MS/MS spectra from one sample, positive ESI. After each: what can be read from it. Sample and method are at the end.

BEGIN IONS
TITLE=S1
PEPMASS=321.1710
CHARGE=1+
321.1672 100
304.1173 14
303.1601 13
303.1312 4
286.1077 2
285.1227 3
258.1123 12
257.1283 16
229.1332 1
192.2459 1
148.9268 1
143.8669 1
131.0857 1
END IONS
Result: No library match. No formula scored well. Losses from the precursor: H2O to 303.1601. Small ions: 131.0857 C10H11+. RT = 179 s

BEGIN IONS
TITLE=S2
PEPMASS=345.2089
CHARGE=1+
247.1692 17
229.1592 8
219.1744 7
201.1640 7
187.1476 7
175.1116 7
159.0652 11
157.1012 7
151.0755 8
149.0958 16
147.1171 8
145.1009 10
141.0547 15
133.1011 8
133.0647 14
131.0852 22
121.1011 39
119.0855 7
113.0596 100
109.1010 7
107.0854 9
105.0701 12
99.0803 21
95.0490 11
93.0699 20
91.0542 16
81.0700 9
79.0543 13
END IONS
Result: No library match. Ranked ion formulas (unconfirmed): C18H33O4S+, score 0.51. If right, neutral C18H32O4S, [M+H]+. Under C18H33O4S+: main product ions: 247.1692 C16H23O2+, 229.1592 C16H21O+, 219.1744 C15H23O+, 201.1640 C15H21+, 187.1476 C14H19+, 175.1116 C12H15O+, 159.0652 C7H11O4+, 157.1012 C12H13+, 151.0755 C9H11O2+, 149.0958 C10H13O+, 147.1171 C11H15+, 145.1009 C11H13+, 141.0547 C7H9O3+, 133.1011 C10H13+, 133.0647 C9H9O+, 131.0852 C10H11+, 119.0855 C9H11+, 113.0596 C6H9O2+, 109.1010 C8H13+, 107.0854 C8H11+, 105.0701 C8H9+, 99.0803 C6H11O+, 95.0490 C6H7O+, 93.0699 C7H9+, 91.0542 C7H7+, 81.0700 C6H9+, 79.0543 C6H7+. RT = 180 s

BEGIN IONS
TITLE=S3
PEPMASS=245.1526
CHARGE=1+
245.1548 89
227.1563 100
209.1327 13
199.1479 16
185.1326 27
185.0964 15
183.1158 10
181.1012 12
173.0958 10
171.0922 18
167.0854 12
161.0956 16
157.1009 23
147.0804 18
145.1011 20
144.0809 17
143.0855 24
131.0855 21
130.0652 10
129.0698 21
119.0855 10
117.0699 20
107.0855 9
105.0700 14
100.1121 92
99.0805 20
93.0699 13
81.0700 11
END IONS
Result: Ion formula probably C16H21O2+. A better scan would help confirm this. RT = 182 s.
Annotated peaks: 245.1548 precursor | 209.1327 C16H17+ (loss of 2 H2O) | 199.1479 C15H19+ (loss of CH2O2) | 185.1326 C14H17+ (loss of C2H4O2) | 185.0964 C13H13O+ (loss of C3H8O) | 183.1158 C14H15+ (loss of C2H6O2) | 181.1012 C14H13+ (loss of C2H8O2) | 173.0958 C12H13O+ (loss of C4H8O) | 167.0854 C13H11+ (loss of C3H10O2) | 161.0956 C11H13O+ (loss of C5H8O) | 157.1009 C12H13+ (loss of C4H8O2) | 147.0804 C10H11O+ (loss of C6H10O) | 145.1011 C11H13+ | 143.0855 C11H11+ | 131.0855 C10H11+ | 129.0698 C10H9+ | 119.0855 C9H11+ | 117.0699 C9H9+ | 107.0855 C8H11+ | 105.0700 C8H9+ | 99.0805 C6H11O+ | 93.0699 C7H9+ | 81.0700 C6H9+

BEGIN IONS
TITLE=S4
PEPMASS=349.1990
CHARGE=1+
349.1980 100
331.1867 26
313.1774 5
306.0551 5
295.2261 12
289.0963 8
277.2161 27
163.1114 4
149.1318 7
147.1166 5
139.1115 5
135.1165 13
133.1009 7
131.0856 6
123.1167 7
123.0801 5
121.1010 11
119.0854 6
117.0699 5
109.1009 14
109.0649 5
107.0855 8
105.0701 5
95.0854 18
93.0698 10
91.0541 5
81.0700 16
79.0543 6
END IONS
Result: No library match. Ranked ion formulas (unconfirmed): C18H30NaO5+, score 0.24. Losses from the precursor: 2 H2O to 313.1774. Small ions: 149.1318 C11H17+, 147.1166 C11H15+, 139.1115 C9H15O+, 135.1165 C10H15+, 133.1009 C10H13+, 131.0856 C10H11+, 123.1167 C9H15+, 119.0854 C9H11+, 117.0699 C9H9+, 109.1009 C8H13+, 109.0649 C7H9O+, 107.0855 C8H11+, 105.0701 C8H9+, 95.0854 C7H11+, 93.0698 C7H9+, 91.0541 C7H7+, 81.0700 C6H9+, 79.0543 C6H7+. RT = 190 s

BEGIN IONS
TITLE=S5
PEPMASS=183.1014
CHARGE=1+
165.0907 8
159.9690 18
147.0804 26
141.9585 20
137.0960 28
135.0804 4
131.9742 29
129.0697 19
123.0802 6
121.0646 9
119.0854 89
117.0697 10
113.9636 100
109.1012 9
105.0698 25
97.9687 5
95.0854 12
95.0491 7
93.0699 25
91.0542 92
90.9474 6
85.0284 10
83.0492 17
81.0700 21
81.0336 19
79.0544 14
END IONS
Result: Likely formula C10H14O3 ([M+H]+, ion C10H15O3+). RT = 196 s.
Annotated peaks: 165.0907 C10H13O2+ (loss of H2O) | 147.0804 C10H11O+ (loss of 2 H2O) | 137.0960 C9H13O+ (loss of CH2O2) | 135.0804 C9H11O+ (loss of CH4O2) | 129.0697 C10H9+ (loss of 3 H2O) | 123.0802 C8H11O+ (loss of C2H4O2) | 121.0646 C8H9O+ (loss of C2H6O2) | 119.0854 C9H11+ (loss of CH2O2 + H2O) | 117.0697 C9H9+ (loss of CH6O3) | 109.1012 C8H13+ (loss of C2H2O3) | 105.0698 C8H9+ (loss of C2H6O3) | 95.0854 C7H11+ (loss of C3H4O3) | 95.0491 C6H7O+ (loss of C4H8O2) | 93.0699 C7H9+ (loss of C3H6O3) | 91.0542 C7H7+ (loss of C3H8O3) | 85.0284 C4H5O2+ (loss of C6H10O) | 83.0492 C5H7O+ | 81.0700 C6H9+ | 81.0336 C5H5O+ | 79.0544 C6H7+

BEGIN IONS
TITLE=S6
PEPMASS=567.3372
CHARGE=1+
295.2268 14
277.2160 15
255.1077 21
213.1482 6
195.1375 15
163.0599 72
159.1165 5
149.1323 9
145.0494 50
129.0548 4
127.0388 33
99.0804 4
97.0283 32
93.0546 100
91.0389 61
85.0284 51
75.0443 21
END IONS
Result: Ion formula probably C27H51O12+. RT = 201 s.
Annotated peaks: 295.2268 C18H31O3+ | 277.2160 C18H29O2+ | 255.1077 C9H19O8+ | 213.1482 C12H21O3+ | 195.1375 C12H19O2+ | 163.0599 C6H11O5+ | 159.1165 C12H15+ | 149.1323 C11H17+ | 145.0494 C6H9O4+ | 129.0548 C6H9O3+ | 127.0388 C6H7O3+ | 99.0804 C6H11O+ | 97.0283 C5H5O2+ | 93.0546 C3H9O3+ | 91.0389 C3H7O3+ | 85.0284 C4H5O2+ | 75.0443 C3H7O2+

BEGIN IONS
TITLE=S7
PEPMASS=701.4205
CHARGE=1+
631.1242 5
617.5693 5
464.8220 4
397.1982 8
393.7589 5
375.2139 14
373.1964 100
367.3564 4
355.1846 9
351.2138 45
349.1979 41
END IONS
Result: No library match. Ranked ion formulas (unconfirmed): C35H61N2O12+, score 0.23. RT = 223 s

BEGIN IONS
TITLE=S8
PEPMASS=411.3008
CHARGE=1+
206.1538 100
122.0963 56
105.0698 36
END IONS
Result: Likely formula C13H19NO ([2M+H]+, ion C26H39N2O2+). Class: Fatty Acyls. This ion alone may not settle the call. RT = 225 s.
Annotated peaks: 206.1538 C13H20NO+ | 122.0963 C8H12N+ | 105.0698 C8H9+

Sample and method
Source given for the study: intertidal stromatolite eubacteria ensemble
Instrument: Q Exactive
Preparation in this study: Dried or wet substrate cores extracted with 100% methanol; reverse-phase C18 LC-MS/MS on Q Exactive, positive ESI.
Time: day 2
Setting: Middle of pool
Method: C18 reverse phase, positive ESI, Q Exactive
Core depth: middle
Material: stromatolite substrate core
Extract: methanol (100%)
Data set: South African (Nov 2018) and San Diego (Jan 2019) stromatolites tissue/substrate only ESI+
